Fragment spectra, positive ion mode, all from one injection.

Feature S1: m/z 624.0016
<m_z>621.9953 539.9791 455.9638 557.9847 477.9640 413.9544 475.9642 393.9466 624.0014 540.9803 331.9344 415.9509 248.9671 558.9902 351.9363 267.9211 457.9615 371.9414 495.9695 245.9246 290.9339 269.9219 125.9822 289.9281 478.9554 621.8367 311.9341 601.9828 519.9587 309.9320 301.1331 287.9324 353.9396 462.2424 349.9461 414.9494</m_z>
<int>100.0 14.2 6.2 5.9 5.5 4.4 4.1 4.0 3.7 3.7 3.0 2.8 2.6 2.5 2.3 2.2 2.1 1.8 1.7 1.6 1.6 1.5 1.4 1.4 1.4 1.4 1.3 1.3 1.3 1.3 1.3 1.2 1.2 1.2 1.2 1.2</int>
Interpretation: Reads as inorganic or metal-containing ion. (p = 0.80). Retention 10.9 min.

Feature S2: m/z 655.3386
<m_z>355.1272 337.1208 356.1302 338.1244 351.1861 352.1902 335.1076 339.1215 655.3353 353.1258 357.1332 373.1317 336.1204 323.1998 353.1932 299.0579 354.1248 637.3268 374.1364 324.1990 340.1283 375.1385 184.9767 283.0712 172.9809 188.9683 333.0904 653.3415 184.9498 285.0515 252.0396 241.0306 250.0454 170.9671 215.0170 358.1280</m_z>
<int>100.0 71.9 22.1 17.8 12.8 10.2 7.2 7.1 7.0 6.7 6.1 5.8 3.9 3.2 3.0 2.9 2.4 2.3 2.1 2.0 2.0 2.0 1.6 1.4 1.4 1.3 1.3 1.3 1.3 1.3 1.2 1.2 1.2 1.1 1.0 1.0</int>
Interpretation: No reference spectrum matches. Ranked ion formulas (unconfirmed): C39H47N2O7+, score 0.10. Retention 7.7 min.

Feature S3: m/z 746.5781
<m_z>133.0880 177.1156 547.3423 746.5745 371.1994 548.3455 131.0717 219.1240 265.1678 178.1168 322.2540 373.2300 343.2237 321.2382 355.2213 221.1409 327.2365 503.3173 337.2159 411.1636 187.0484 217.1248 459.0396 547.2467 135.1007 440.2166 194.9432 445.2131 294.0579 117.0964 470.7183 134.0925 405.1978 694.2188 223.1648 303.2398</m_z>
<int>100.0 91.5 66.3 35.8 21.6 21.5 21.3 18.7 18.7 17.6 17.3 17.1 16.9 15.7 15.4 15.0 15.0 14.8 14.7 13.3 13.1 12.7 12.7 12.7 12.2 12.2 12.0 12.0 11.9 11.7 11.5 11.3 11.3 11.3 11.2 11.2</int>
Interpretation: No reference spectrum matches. No formula scored well. Fragments with one fitting formula: 135.1007 C6H15O3+. Retention 8.1 min.

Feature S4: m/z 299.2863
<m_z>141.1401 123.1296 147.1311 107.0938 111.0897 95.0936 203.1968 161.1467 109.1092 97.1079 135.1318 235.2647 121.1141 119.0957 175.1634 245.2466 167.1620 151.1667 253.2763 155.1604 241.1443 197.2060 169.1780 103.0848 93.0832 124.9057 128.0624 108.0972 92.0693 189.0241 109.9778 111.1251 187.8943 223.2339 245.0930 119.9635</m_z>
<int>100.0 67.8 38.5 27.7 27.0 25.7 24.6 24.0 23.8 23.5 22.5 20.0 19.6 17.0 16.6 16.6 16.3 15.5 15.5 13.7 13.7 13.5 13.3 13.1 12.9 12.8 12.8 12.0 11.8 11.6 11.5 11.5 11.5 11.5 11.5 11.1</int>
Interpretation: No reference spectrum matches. No formula scored well. Fragments with one fitting formula: 92.0693 C3H10NO2+. Retention 8.1 min.

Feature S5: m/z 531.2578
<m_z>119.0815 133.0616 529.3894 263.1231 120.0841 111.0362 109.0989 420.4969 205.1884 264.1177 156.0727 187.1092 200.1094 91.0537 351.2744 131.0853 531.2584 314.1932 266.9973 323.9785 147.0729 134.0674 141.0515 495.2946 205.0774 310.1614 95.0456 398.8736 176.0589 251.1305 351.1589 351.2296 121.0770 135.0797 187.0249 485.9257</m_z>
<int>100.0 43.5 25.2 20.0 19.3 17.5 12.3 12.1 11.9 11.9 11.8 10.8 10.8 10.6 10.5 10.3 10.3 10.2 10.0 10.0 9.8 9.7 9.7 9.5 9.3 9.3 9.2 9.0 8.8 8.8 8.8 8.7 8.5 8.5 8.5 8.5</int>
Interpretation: Tentative composition C29H39O9+. This ion alone may not settle the call. Much of the strong signal is not assigned to this ion. Retention 10.4 min.

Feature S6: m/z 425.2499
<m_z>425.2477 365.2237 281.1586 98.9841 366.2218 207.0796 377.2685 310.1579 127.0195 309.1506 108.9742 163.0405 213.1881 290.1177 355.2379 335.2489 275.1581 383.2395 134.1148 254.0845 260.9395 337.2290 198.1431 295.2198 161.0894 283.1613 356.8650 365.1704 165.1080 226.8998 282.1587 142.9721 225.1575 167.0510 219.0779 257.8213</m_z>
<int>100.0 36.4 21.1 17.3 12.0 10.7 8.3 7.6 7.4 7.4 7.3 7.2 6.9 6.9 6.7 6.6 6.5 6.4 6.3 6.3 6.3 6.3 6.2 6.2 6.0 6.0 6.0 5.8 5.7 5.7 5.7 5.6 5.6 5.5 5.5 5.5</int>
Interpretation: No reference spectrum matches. No formula scored well. Neutral losses: C2H2O to 383.2395. Retention 8.4 min.

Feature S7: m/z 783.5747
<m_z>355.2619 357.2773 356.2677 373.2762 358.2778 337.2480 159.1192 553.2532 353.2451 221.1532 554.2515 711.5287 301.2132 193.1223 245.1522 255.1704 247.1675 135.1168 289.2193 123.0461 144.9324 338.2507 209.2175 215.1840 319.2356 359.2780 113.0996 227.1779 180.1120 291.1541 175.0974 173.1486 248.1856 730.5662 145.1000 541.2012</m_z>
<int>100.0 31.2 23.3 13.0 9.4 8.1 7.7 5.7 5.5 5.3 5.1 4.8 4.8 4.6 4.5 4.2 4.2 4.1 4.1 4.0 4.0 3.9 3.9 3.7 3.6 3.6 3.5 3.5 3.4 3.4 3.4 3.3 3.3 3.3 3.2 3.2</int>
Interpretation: Tentatively CC(CCC(=O)O)C1CCC2C3C(O)CC4CC(OC(=O)CCC(C)C5CCC6C7C(O)CC8CC(O)CCC8(C)C7CC(O)C56C)CCC4(C)C3CCC12C or a related isomer (C48H78O8, [M+H]+). (p = 0.50). Retention 10.0 min.
Peak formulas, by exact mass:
135.1168: C10H15+
193.1223: C12H17O2+
221.1532: C14H21O2+
245.1522: C16H21O2+
247.1675: C16H23O2+
301.2132: C20H29O2+
353.2451: C24H33O2+
355.2619: C24H35O2+
357.2773: C24H37O2+
711.5287: C48H71O4+ loss of H8O4
Candidates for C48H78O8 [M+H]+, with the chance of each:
CC(CCC(=O)O)C1CCC2C3C(O)CC4CC(OC(=O)CCC(C)C5CCC6C7C(O)CC8CC(O)CCC8(C)C7CC(O)C56C)CCC4(C)C3CCC12C 0.42
CC(CCC(=O)OC1CCC2(C)C(C1)CC(O)C1C2CC(O)C2(C)C(C(C)CCC(=O)O)CCC12)C1CCC2C3CCC4CC(O)CCC4(C)C3CC(O)C12C 0.12
CC(CCC(=O)OC1CCC2(C)C(C1)CC(O)C1C2CC(O)C2(C)C(C(C)CCC(=O)O)CCC12)C1CCC2C3C(O)CC4CC(O)CCC4(C)C3CCC12C 0.07
not listed 0.39

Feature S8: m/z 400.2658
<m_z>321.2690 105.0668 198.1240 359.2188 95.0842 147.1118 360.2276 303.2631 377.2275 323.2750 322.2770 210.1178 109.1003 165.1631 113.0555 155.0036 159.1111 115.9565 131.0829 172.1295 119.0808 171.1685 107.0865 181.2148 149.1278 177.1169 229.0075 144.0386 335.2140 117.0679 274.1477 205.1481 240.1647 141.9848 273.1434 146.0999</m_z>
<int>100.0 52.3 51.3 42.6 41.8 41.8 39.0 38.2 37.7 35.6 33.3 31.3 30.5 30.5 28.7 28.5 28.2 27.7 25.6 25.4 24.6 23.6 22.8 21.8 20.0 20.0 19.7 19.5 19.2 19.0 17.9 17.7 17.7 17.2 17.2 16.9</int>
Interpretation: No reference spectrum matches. No formula scored well. Fragments with one fitting formula: 165.1631 C12H21+, 147.1118 C6H15N2O2+, 119.0808 C4H11N2O2+, 109.1003 C8H13+. Retention 9.7 min.

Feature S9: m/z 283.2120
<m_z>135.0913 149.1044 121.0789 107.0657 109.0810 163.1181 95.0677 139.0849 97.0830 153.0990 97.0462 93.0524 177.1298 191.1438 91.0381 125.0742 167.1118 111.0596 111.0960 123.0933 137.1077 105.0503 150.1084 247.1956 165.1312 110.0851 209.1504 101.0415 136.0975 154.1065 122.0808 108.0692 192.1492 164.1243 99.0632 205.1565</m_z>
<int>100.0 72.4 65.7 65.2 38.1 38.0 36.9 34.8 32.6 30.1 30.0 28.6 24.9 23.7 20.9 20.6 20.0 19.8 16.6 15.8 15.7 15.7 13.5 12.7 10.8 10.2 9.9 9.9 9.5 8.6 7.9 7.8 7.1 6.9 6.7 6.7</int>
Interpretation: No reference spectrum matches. No formula scored well. Fragments with one fitting formula: 137.1077 C8H13N2+. Retention 7.7 min.

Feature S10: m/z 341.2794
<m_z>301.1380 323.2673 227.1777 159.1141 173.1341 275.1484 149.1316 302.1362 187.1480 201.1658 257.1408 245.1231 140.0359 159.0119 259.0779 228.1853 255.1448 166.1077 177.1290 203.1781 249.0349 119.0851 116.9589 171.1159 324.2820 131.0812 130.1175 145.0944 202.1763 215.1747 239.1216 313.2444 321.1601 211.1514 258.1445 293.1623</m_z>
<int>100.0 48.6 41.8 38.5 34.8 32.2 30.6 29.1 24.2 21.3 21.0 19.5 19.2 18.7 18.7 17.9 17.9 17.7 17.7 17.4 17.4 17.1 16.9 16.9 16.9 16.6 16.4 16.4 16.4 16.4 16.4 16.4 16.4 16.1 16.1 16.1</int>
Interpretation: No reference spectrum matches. No formula scored well. Neutral losses: H2O to 323.2673. Fragments with one fitting formula: 149.1316 C11H17+, 119.0851 C9H11+. Retention 7.2 min.

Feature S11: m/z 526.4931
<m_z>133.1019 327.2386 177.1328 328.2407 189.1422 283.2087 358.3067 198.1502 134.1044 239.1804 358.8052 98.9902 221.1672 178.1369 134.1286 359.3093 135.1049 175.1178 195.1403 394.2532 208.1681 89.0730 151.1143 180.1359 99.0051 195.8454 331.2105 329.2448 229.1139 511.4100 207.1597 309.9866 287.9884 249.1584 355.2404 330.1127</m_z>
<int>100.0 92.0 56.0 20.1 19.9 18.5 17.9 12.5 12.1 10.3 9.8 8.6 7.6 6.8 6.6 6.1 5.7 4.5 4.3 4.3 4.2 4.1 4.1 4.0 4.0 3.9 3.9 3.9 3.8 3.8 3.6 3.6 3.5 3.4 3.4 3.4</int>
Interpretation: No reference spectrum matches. No formula scored well. Fragments with one fitting formula: 134.1286 C5H16N3O+, 133.1019 C10H13+. Retention 8.3 min.

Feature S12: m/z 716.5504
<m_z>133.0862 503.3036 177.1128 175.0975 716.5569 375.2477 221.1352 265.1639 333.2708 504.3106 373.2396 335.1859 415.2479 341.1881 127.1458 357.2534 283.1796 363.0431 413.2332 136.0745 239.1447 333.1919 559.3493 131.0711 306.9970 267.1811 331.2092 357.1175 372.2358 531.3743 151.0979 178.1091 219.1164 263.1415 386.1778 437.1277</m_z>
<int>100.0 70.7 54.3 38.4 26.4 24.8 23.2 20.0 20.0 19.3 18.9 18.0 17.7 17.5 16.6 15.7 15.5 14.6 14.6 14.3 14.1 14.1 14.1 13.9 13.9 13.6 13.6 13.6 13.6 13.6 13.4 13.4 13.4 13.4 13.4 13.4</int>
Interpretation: Tentative composition C36H78NO12+. Retention 8.8 min.

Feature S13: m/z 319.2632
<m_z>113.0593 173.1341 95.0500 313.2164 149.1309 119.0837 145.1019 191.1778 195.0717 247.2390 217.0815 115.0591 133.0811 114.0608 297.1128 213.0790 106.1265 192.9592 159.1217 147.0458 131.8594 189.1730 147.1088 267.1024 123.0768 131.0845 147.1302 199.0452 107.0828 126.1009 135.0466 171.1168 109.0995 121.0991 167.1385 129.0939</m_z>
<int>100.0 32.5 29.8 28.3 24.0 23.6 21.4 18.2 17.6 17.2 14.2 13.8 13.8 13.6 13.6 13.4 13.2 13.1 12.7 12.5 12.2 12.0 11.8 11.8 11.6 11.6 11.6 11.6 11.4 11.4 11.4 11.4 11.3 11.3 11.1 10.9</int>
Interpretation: Tentative composition C21H35O2+. Much of the strong signal is not assigned to this ion. Retention 7.8 min.

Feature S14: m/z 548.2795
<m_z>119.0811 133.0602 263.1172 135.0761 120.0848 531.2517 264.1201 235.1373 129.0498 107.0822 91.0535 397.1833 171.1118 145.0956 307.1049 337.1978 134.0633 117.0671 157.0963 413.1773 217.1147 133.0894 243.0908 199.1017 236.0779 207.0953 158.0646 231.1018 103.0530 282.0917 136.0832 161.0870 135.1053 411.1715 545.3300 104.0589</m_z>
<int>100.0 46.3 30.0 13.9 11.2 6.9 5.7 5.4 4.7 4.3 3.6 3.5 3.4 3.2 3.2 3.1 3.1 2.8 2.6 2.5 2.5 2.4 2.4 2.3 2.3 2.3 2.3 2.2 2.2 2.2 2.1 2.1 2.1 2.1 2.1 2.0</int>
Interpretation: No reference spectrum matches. Ranked ion formulas (unconfirmed): C28H42N3O6S+, score 0.15. Retention 9.9 min.

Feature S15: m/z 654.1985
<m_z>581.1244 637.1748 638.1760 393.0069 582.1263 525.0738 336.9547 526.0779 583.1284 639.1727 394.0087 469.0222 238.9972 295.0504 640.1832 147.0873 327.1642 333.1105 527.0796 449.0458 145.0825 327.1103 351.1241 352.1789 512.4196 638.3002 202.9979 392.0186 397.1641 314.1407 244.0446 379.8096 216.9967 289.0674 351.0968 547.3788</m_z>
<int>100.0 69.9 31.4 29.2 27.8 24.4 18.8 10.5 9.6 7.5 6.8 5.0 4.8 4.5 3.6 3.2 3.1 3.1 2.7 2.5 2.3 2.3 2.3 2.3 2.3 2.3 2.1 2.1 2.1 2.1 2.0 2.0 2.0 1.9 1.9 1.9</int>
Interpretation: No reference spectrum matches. Ranked ion formulas (unconfirmed): C36H33ClN3O7+, score 0.10. Neutral losses: NH3 to 637.1748. Retention 10.2 min.

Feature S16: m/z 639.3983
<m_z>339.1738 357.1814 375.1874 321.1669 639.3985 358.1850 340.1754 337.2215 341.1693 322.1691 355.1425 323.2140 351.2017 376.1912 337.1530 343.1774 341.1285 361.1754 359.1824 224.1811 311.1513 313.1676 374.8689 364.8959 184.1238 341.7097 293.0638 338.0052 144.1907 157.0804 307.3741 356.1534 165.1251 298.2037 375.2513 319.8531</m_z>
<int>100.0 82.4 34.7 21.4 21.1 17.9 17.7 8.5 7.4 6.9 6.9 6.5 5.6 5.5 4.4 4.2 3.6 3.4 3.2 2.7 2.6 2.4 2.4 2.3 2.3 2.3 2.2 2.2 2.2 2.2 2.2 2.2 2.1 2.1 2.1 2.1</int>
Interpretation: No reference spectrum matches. Ranked ion formulas (unconfirmed): C37H55N2O7+, score 0.21. Retention 7.7 min.

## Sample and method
Species: Homo sapiens
Instrument: maXis
Preparation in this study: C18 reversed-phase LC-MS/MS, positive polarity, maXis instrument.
Sample metadata: clinical group: inflammatory bowel disease; material: stool; method: C18 LC-MS/MS, positive mode, maXis
Data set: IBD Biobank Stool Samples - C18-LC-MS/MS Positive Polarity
Keywords: Human, IBD, Stool
Repository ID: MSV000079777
